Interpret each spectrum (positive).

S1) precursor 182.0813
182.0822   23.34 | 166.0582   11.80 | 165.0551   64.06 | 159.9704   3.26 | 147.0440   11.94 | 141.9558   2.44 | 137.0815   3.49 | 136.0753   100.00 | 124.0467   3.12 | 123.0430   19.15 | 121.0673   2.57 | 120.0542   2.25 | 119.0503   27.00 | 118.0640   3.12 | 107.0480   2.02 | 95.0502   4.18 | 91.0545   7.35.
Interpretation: Ion formula C9H12NO3+; adduct and structure open. Class: Carboxylic acids and derivatives. This scan alone may not settle the call. Confidence 0.94. RT = 22 s.
Fragment ions: 182.0822: C9H12NO3+ precursor; 147.0440: C9H7O2+ (loss of H2O + NH3); 136.0753: C8H10NO+ (loss of CH2O2); 123.0430: C7H7O2+ (loss of C2H5NO); 91.0545: C7H7+ (loss of C2H5NO3)

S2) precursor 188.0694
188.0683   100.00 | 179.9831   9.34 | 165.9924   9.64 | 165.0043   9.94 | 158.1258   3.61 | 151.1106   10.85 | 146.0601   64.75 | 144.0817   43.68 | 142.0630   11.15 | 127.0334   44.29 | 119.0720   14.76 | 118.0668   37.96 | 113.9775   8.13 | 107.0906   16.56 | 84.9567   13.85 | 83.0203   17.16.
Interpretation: Best ion formula, uncertain: C6H11ClN5+. This scan alone may not settle the call. RT = 24 s

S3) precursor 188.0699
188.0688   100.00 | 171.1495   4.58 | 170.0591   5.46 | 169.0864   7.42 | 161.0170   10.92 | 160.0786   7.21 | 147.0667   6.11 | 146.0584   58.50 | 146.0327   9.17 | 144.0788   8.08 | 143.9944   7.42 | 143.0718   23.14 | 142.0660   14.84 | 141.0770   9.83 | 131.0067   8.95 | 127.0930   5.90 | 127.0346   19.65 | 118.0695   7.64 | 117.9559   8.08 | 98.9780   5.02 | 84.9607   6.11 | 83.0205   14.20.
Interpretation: Ion formula C11H10NO2+; adduct and structure open. This scan alone may not settle the call. RT = 25 s

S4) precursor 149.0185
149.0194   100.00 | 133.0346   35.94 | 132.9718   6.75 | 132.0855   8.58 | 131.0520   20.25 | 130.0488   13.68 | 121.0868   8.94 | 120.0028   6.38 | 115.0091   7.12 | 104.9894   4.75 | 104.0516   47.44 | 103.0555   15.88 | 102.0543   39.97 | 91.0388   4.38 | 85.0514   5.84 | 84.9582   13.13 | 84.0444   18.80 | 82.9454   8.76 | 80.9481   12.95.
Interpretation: Formula: undetermined. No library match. RT = 25 s

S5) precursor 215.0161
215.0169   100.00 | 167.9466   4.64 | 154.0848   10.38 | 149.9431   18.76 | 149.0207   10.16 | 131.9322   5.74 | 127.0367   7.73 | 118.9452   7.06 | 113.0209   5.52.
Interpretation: Best ion formula, uncertain: C6H8NaO7+. This scan alone may not settle the call. RT = 26 s

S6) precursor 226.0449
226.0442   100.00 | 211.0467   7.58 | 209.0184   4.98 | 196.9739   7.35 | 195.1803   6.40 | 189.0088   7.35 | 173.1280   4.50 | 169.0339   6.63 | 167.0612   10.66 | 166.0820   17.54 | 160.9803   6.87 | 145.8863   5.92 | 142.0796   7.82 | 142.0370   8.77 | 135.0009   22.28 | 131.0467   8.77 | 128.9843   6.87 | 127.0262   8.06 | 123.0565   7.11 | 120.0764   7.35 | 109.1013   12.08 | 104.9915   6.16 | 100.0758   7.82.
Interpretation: Neutral losses: NH3 to 209.0184. Formula: undetermined. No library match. RT = 26 s

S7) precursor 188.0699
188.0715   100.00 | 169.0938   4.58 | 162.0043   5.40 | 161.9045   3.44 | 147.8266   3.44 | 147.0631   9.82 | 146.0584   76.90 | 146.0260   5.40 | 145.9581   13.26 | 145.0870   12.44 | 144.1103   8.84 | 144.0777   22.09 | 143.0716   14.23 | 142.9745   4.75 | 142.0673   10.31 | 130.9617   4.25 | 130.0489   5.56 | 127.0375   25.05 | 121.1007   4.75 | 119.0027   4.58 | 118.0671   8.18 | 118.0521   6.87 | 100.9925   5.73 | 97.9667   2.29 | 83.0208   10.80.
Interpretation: Neutral losses: C2H2O to 146.0584. Formula: undetermined. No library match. RT = 27 s

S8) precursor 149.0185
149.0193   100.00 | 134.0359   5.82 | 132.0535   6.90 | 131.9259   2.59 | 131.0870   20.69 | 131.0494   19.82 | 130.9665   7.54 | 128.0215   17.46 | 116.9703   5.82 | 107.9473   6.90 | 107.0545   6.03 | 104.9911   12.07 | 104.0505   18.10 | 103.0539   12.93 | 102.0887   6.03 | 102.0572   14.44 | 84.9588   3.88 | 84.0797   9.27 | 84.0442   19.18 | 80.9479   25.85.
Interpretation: Formula: undetermined. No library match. RT = 27 s

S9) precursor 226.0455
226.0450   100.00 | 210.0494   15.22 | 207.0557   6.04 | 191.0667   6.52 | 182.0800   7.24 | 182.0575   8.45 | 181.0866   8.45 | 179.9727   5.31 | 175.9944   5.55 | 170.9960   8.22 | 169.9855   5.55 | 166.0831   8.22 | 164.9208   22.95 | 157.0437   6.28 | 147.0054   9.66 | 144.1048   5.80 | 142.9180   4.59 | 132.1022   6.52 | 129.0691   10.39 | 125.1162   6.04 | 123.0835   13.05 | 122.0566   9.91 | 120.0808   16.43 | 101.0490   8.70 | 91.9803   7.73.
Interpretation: Small ions: 129.0691 C10H9+. Formula: undetermined. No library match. RT = 28 s

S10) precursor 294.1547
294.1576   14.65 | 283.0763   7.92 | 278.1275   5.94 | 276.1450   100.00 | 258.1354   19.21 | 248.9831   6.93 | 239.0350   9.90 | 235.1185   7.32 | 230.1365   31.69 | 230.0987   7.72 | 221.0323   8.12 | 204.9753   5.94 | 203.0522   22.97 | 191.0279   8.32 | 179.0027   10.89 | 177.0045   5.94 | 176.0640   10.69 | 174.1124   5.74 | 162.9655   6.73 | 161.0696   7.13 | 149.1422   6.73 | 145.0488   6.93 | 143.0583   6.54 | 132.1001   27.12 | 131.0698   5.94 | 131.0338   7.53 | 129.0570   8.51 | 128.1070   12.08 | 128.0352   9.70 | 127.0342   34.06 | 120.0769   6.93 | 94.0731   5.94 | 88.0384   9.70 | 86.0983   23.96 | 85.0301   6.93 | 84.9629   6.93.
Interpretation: Ion formula C12H24NO7+; adduct and structure open. RT = 29 s

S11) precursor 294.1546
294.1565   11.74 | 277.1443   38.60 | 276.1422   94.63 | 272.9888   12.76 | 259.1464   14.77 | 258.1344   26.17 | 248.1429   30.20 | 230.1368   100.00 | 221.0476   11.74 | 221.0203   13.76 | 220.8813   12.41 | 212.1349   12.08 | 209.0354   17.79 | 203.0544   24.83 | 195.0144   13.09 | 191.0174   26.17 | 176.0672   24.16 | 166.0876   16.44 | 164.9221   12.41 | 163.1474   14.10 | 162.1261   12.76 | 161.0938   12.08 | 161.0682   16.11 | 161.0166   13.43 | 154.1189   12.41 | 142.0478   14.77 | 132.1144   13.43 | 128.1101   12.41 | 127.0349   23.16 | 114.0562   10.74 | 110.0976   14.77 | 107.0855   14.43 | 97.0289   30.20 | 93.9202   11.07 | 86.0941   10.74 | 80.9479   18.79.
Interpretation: Ion formula C12H24NO7+; adduct and structure open. RT = 30 s

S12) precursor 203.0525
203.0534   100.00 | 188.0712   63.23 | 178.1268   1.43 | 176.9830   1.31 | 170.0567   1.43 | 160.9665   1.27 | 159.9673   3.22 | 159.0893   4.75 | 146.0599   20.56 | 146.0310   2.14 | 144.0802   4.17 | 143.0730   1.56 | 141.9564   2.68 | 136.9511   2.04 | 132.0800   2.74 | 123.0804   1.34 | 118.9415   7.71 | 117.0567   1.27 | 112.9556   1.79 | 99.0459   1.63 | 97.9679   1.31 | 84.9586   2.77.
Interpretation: Probably not a sample metabolite as such: calcium adduct ion, CaC6H15N2OS+. Confidence 0.57. RT = 31 s

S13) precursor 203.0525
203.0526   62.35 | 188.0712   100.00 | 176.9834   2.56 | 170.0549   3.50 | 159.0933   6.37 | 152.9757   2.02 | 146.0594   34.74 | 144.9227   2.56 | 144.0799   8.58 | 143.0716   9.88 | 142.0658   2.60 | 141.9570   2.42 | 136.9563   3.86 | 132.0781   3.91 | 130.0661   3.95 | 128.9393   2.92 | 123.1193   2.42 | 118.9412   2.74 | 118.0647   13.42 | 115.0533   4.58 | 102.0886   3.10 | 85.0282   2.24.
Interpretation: Probably not a sample metabolite as such: calcium adduct ion, CaC6H15N2OS+. Confidence 0.57. RT = 33 s

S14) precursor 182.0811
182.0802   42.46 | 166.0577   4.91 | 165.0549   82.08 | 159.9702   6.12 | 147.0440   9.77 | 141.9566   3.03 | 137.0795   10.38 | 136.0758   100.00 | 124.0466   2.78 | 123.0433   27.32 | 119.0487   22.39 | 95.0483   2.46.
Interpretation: [M+H]+ of C9H11NO3, probably Tyrosine, NC(Cc1ccc(O)cc1)C(=O)O. This scan alone may not settle the call. Confidence 0.88. RT = 34 s.
Ranked candidates for C9H11NO3 [M+H]+: Tyrosine, NC(Cc1ccc(O)cc1)C(=O)O 0.88; none of these 0.12
Fragment ions: 182.0802: C9H12NO3+ precursor; 165.0549: C9H9O3+ (loss of NH3); 147.0440: C9H7O2+ (loss of H2O + NH3); 136.0758: C8H10NO+ tyrosine immonium; 123.0433: C7H7O2+ (loss of C2H5NO); 119.0487: C8H7O+ (loss of CH5NO2)

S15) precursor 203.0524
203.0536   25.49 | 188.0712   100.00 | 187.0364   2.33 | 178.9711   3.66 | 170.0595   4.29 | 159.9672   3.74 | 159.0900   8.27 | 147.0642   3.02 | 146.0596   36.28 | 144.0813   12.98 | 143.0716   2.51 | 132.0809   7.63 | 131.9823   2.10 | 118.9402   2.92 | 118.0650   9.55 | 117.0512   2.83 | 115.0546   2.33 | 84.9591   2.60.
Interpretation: Probably not a sample metabolite as such: calcium adduct ion, CaC6H15N2OS+. Confidence 0.57. RT = 35 s

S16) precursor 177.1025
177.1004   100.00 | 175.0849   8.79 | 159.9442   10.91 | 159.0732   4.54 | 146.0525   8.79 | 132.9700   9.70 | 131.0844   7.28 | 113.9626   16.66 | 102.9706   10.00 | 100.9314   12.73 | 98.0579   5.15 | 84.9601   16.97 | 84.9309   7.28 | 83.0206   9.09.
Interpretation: Best ion formula, uncertain: C10H13N2O+. This scan alone may not settle the call. RT = 48 s

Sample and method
Organism or sample type: Homo sapiens
Instrument: maXis 4G
Preparation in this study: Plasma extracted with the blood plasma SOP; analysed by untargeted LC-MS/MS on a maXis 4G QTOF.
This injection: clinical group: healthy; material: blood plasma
Title: Nobel twin study blood plasma
Accession: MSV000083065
